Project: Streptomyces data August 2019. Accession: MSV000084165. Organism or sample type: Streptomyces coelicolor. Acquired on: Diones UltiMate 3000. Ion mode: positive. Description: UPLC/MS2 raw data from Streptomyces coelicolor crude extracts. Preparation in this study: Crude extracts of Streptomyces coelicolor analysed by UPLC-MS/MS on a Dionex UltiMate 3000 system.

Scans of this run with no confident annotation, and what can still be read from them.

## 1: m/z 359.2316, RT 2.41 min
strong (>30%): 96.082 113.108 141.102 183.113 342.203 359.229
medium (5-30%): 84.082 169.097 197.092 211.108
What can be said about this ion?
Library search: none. No confident formula. Low-mass fragments fit 113.108 C6H13N2+, 96.082 C6H10N+, 84.082 C5H10N+.

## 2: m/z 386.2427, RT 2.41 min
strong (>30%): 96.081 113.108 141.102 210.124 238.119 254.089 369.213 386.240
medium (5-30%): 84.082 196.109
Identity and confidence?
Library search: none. No confident formula. Low-mass fragments fit 113.108 C6H13N2+, 96.081 C6H10N+, 84.082 C5H10N+.

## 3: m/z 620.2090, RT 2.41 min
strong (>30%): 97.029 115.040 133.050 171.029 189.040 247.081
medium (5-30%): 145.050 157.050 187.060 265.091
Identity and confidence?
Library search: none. No confident formula.

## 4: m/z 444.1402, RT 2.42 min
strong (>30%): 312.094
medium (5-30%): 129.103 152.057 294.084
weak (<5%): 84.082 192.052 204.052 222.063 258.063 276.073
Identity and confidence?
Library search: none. No confident formula.

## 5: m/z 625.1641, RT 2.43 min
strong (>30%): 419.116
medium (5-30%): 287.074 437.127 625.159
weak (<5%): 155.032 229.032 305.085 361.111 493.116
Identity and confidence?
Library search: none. No confident formula.

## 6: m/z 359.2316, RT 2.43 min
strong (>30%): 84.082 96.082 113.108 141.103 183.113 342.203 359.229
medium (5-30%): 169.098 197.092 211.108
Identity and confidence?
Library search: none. No confident formula. Low-mass fragments fit 113.108 C6H13N2+, 96.082 C6H10N+, 84.082 C5H10N+.

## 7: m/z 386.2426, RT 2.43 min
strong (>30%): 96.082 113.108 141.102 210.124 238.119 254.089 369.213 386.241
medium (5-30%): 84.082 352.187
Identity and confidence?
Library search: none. No confident formula. Low-mass fragments fit 113.108 C6H13N2+, 96.082 C6H10N+, 84.082 C5H10N+.

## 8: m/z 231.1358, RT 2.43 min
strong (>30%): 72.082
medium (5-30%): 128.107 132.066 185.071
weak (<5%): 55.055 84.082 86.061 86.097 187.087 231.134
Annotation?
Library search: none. No confident formula. Low-mass fragments fit 72.082 C4H10N+.

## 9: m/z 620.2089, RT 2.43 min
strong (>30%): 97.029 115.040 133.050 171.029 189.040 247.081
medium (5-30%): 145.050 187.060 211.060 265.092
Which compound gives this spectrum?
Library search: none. No confident formula.

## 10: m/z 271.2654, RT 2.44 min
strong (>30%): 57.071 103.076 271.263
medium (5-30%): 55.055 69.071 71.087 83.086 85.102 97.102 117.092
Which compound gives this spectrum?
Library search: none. No confident formula. Low-mass fragments fit 97.102 C7H13+, 85.102 C6H13+, 83.086 C6H11+, 71.087 C5H11+, 69.071 C5H9+, 57.071 C4H9+, 55.055 C4H7+.

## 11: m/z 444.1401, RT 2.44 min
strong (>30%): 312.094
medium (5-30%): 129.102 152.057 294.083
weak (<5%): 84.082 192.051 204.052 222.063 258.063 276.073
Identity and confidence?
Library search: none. No confident formula.

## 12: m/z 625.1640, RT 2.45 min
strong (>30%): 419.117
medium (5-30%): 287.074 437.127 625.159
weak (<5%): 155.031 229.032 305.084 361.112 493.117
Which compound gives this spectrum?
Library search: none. No confident formula.

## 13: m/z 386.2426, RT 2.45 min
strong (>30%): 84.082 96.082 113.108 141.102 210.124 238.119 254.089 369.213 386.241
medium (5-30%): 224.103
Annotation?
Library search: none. No confident formula. Low-mass fragments fit 113.108 C6H13N2+, 96.082 C6H10N+, 84.082 C5H10N+.

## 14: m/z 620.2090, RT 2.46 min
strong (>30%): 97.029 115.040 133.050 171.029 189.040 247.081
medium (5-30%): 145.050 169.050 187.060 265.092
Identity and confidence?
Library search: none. No confident formula.

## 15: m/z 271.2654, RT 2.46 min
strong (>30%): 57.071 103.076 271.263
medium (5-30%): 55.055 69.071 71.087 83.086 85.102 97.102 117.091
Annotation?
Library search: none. No confident formula. Low-mass fragments fit 97.102 C7H13+, 85.102 C6H13+, 83.086 C6H11+, 71.087 C5H11+, 69.071 C5H9+, 57.071 C4H9+, 55.055 C4H7+.

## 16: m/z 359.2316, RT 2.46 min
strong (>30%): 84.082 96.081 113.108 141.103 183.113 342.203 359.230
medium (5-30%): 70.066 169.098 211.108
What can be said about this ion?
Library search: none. No confident formula. Low-mass fragments fit 113.108 C6H13N2+, 96.081 C6H10N+, 84.082 C5H10N+, 70.066 C4H8N+.

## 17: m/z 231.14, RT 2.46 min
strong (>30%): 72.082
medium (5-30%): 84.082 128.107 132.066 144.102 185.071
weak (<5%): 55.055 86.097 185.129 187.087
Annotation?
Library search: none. No confident formula. Low-mass fragments fit 84.082 C5H10N+, 72.082 C4H10N+.

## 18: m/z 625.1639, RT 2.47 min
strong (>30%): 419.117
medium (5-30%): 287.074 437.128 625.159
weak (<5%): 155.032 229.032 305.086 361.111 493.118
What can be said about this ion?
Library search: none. No confident formula.

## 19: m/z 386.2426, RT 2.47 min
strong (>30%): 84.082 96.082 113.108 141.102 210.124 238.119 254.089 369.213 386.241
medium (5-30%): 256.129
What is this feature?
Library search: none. No confident formula. Low-mass fragments fit 113.108 C6H13N2+, 96.082 C6H10N+, 84.082 C5H10N+.

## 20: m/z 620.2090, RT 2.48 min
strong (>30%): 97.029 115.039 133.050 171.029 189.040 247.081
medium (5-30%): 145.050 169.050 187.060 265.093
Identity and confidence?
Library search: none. No confident formula.

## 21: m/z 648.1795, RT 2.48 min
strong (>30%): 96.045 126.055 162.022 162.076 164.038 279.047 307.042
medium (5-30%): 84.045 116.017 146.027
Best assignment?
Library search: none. No confident formula. Low-mass fragments fit 84.045 C4H6NO+.

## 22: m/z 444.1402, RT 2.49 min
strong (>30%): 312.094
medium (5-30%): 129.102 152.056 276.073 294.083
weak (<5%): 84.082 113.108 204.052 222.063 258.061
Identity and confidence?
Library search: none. No confident formula.

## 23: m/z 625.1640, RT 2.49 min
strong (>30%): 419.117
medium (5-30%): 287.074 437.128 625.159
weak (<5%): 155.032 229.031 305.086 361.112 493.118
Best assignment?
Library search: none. No confident formula.

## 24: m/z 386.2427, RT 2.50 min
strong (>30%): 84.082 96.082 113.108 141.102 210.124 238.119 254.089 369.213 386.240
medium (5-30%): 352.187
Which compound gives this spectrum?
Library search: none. No confident formula. Low-mass fragments fit 113.108 C6H13N2+, 96.082 C6H10N+, 84.082 C5H10N+.

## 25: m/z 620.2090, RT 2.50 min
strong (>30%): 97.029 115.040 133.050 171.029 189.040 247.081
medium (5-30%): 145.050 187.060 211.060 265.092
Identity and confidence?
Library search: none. No confident formula.

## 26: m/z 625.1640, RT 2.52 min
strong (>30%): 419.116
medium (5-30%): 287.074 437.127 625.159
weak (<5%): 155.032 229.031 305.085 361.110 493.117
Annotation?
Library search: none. No confident formula.

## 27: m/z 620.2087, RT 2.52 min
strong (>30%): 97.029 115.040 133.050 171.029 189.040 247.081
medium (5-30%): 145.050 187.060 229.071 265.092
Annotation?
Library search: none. No confident formula.

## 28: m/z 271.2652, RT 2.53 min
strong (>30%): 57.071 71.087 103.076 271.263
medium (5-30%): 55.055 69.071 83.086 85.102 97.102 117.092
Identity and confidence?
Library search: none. No confident formula. Low-mass fragments fit 97.102 C7H13+, 85.102 C6H13+, 83.086 C6H11+, 71.087 C5H11+, 69.071 C5H9+, 57.071 C4H9+, 55.055 C4H7+.

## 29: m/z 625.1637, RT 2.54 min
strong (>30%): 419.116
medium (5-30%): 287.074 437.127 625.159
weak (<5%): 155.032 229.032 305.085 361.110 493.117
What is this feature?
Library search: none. No confident formula.

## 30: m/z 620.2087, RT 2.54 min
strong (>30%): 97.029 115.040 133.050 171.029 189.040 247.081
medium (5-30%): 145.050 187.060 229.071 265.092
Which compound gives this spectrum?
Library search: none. No confident formula.
